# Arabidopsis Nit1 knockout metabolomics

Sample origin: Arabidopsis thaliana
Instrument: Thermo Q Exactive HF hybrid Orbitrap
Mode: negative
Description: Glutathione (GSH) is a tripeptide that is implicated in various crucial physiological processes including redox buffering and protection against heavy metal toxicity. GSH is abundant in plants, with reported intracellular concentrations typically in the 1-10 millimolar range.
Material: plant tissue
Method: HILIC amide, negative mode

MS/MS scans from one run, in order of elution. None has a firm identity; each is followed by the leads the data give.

{"spectrum_id": "F1", "precursor_mz": 557.0215, "precursor_charge": "1-", "rt_seconds": 317, "energy": 30, "mzs": [57.974,79.956,95.951,96.959,187.033,204.036,205.043,217.150,235.055,241.002,256.997,259.014,272.975,274.990,429.041,446.047,477.065], "intensities": [0.08,0.06,0.11,1.00,0.06,0.11,0.16,0.04,0.18,0.35,0.04,0.09,0.27,0.05,0.04,0.16,0.43], "label": ["CNS-","","","HO4S-","C6H7N2O5-","","","","","C9H7NO5S-•","","","","","","C17H18O12S-•",""]}
Ion formula probably C17H21N2O13S3-.
Possible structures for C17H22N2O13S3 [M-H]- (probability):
COn1cc(CC(=NOS(=O)(=O)O)SC2OC(CO)C(O)C(OS(=O)(=O)O)C2O)c2ccccc21 (in silico): 0.15
something else: 0.85

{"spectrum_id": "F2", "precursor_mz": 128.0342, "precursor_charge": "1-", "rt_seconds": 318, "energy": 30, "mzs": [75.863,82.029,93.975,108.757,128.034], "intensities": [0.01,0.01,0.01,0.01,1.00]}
Composition C5H6NO3-; not identified further. This scan alone may not settle the call.

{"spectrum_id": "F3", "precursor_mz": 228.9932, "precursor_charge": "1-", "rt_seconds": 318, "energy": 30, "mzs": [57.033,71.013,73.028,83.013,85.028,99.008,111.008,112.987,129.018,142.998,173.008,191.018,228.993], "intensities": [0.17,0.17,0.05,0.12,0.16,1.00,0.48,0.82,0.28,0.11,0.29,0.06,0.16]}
C6H8ClO7-; most likely C6H9ClO7 as [M-H]-. No structure assigned. What was isolated is the M+2 isotope of that ion.

{"spectrum_id": "F4", "precursor_mz": 128.0342, "precursor_charge": "1-", "rt_seconds": 325, "energy": 30, "mzs": [82.028,84.044,128.034], "intensities": [0.02,0.01,1.00], "label": ["C4H4NO- loss of CH2O2","C4H6NO- loss of CO2","C5H6NO3- (precursor)"]}
Composition C5H6NO3-; not identified further. Class: Carboxylic acids and derivatives.

{"spectrum_id": "F5", "precursor_mz": 234.0405, "rt_seconds": 329, "energy": 30, "mzs": [135.044,207.030], "intensities": [1.00,0.16], "label": ["C8H7O2- loss of C3HNO3",""]}
Ion formula probably C11H8NO5-.

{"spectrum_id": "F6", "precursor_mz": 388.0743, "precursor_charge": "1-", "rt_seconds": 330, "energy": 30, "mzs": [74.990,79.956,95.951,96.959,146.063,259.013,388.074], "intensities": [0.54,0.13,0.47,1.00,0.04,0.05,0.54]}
Tentative formulas, best first: C12H22NO9S2- 0.47. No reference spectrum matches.

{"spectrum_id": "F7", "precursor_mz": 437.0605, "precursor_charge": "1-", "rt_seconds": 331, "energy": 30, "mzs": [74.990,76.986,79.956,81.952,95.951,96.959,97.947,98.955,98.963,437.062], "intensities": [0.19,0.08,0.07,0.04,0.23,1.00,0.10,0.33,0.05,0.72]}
Likely inorganic or metal-containing ion.

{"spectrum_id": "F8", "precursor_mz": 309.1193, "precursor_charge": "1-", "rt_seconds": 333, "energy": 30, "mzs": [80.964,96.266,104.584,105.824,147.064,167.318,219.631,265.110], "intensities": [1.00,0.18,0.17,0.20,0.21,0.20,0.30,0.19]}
Composition C12H21O9-; not identified further. This scan alone may not settle the call. Some main peaks are unassigned, so the spectrum may be mixed.

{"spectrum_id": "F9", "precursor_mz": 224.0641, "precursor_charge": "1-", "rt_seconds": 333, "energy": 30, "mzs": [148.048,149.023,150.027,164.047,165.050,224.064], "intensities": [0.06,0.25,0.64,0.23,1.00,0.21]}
Composition C11H11O5-; not identified further. What was isolated is the M+1 isotope of that ion.

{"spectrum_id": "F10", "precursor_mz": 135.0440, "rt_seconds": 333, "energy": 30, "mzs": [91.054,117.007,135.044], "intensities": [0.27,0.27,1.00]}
Ion formula probably C8H7O2-. Possibly formed in the source.

{"spectrum_id": "F11", "precursor_mz": 275.1515, "precursor_charge": "1-", "rt_seconds": 335, "energy": 30, "mzs": [119.049,233.130,275.152], "intensities": [1.00,0.18,0.32], "label": ["C8H7O- from *C=Cc1ccc(O)cc1","","C14H19N4O2- (precursor)"]}
Likely Coumaroyl agmatine, NC(N)=NCCCCNC(=O)C=Cc1ccc(O)cc1 (C14H20N4O2, [M-H]-). Class: Cinnamic acids and derivatives.
Possible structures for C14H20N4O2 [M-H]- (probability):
Coumaroyl agmatine, NC(N)=NCCCCNC(=O)C=Cc1ccc(O)cc1: 0.76
something else: 0.24

{"spectrum_id": "F12", "precursor_mz": 309.1192, "precursor_charge": "1-", "rt_seconds": 336, "energy": 30, "mzs": [58.993,59.012,71.012,78.098,89.023,92.022,101.023,173.118,224.063,309.121], "intensities": [0.25,1.00,0.40,0.28,0.34,0.26,0.39,0.29,0.35,0.30], "label": ["","C2H3O2-","C3H3O2-","","C3H5O3-","","C4H5O3-","C9H17O3- loss of C3H4O6","",""]}
Ion formula probably C12H21O9-.
Possible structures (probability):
CC1OC(C)(OC2OC(CO)C(O)C(O)C2O)C(O)C1O as [M-H]-: 0.13
OCC1OC(CC2OC(CO)C(O)C(O)C2O)C(O)C1O as [M-H]-: 0.08
CC1OC(OCC2OCC(O)C(O)C2O)C(O)C(O)C1O as [M-H]-: 0.06
CC(=CCOC1OC(CO)C(O)C(O)C1O)CO as [M+HCOO]-: 0.04
something else: 0.69

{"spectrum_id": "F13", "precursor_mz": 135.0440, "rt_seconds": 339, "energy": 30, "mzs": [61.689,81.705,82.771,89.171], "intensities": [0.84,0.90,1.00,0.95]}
Ion formula probably C8H7O2-. This scan alone may not settle the call.

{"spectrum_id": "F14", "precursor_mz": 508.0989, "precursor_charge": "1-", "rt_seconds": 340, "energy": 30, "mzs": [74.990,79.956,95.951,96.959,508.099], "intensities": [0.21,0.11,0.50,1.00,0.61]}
No confident formula. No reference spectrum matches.

{"spectrum_id": "F15", "precursor_mz": 128.0342, "precursor_charge": "1-", "rt_seconds": 342, "energy": 30, "mzs": [55.245,82.028,128.034], "intensities": [0.01,0.02,1.00], "label": ["","C4H4NO- loss of CH2O2","C5H6NO3- (precursor)"]}
Composition C5H6NO3-; not identified further. Class: Carboxylic acids and derivatives. This scan alone may not settle the call.
